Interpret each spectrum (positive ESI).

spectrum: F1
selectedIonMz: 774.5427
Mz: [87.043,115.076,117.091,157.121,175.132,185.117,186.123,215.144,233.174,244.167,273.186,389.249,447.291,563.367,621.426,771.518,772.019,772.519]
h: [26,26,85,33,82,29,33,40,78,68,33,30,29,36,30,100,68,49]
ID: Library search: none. No confident formula. Small ions: 117.091 C6H13O2+. Retention time: 8.6 min.

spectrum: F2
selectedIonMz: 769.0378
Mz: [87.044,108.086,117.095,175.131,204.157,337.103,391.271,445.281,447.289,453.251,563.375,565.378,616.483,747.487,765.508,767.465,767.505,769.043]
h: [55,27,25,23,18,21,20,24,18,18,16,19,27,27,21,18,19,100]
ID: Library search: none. No confident formula. Small ions: 87.044 C4H7O2+. Retention time: 8.7 min.

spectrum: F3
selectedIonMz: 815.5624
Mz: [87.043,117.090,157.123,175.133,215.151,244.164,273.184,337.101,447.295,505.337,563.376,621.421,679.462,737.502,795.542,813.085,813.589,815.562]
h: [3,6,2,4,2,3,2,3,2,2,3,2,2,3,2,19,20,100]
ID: Best ion formula, uncertain: C42H82NNaO10P+. What was isolated is the M+1 isotope of that ion. Retention time: 8.7 min.

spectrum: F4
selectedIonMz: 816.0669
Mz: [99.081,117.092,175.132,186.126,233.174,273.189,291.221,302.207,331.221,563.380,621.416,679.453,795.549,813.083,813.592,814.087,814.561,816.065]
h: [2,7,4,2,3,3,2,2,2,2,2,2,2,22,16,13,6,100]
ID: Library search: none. No confident formula. Small ions: 99.081 C6H11O+. Retention time: 8.7 min.

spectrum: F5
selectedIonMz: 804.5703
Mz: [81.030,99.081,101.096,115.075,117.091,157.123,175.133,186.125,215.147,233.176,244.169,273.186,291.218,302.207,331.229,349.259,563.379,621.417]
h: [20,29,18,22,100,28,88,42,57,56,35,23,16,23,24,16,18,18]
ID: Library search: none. No confident formula. Small ions: 157.123 C9H17O2+, 117.091 C6H13O2+, 115.075 C6H11O2+, 101.096 C6H13O+. Retention time: 8.7 min.

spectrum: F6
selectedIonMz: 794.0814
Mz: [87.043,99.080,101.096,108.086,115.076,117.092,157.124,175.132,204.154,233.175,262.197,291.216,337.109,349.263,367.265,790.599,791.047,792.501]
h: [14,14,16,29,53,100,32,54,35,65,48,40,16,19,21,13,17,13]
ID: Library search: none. No confident formula. Small ions: 101.096 C6H13O+, 99.080 C6H11O+. Retention time: 8.7 min.

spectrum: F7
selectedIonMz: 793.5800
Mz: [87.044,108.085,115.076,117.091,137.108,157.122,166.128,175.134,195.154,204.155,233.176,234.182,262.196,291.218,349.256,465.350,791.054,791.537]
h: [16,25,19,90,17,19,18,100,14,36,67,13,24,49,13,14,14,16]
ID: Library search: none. No confident formula. Small ions: 157.122 C9H17O2+, 137.108 C8H13N2+, 117.091 C6H13O2+, 87.044 C4H7O2+. Retention time: 8.7 min.

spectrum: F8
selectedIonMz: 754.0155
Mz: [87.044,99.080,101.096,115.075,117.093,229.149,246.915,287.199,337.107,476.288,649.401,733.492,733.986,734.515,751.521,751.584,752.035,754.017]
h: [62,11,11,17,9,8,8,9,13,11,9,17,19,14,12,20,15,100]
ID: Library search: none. No confident formula. Small ions: 115.075 C6H11O2+, 99.080 C6H11O+, 87.044 C4H7O2+. Retention time: 8.7 min.

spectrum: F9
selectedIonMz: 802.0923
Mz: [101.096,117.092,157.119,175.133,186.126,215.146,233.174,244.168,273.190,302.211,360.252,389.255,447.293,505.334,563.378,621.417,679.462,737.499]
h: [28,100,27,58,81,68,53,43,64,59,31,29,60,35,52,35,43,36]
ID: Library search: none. No confident formula. Small ions: 101.096 C6H13O+. Retention time: 8.8 min.

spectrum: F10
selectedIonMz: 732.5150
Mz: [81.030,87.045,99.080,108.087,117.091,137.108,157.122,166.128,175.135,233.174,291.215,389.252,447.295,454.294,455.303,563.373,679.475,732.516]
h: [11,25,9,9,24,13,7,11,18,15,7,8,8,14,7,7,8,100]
ann: ["C3H6NaO+",null,"C6H11O+",null,"C6H13O2+",null,"C9H17O2+",null,"C12H17N+•","C12H25O4+",null,"C21H36NNaO4+•","C24H42NNaO5+•",null,"C28H41NO4+•","C36H51O5+",null,"precursor"]
ID: Best ion formula, uncertain: C44H71NNaO6+. This ion alone may not settle the call. Estimated probability 0.63. Retention time: 8.8 min.

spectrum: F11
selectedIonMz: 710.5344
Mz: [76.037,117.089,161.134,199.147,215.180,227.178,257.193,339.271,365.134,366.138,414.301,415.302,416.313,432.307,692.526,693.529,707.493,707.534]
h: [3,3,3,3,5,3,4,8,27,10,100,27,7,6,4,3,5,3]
ann: [null,null,null,null,"C16H23+",null,null,null,null,null,"C26H40NO3+",null,null,null,"C44H70NO5+ (loss of H2O)",null,null,null]
ID: Likely formula C44H71NO6 ([M+H]+, ion C44H72NO6+). Likely class: Steroids and steroid derivatives. This scan alone may not settle the call. Estimated probability 0.90. Retention time: 8.8 min.
Candidates for C44H71NO6 [M+H]+, with the chance of each: CCCCCC=CCC=CCCCCCCCC(=O)OC1CCC2(C)C(CCC3C2CC(=O)C2(C)C(C(C)CCC(=O)NCC(=O)O)CCC32)C1 (in silico), p=0.15; other, p=0.85

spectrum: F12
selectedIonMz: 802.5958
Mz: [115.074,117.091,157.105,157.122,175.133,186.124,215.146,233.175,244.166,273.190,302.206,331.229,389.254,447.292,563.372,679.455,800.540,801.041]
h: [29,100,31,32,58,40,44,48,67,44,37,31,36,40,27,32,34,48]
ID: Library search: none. No confident formula. Small ions: 157.122 C9H17O2+, 117.091 C6H13O2+. Retention time: 8.8 min.

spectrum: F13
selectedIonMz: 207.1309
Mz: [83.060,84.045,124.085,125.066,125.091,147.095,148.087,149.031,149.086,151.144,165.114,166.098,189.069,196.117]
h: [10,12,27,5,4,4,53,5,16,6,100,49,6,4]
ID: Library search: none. No confident formula. Retention time: 8.8 min.

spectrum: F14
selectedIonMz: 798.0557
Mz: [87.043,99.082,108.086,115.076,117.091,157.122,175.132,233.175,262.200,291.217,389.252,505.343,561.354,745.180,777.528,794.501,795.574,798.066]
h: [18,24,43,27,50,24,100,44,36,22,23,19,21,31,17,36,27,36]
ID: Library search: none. No confident formula. Small ions: 157.122 C9H17O2+, 117.091 C6H13O2+. Retention time: 8.8 min.

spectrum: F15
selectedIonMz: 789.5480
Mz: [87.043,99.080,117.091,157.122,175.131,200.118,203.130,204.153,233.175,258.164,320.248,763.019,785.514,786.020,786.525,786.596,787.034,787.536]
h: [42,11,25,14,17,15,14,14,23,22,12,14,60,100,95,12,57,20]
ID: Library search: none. No confident formula. Small ions: 157.122 C9H17O2+, 117.091 C6H13O2+, 99.080 C6H11O+. Retention time: 8.8 min.

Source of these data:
Source: Homo sapiens
Instrument: maXis
Study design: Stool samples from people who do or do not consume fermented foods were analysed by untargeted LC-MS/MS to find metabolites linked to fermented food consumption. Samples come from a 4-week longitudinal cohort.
Material: feces
Project: Danone fermentation study
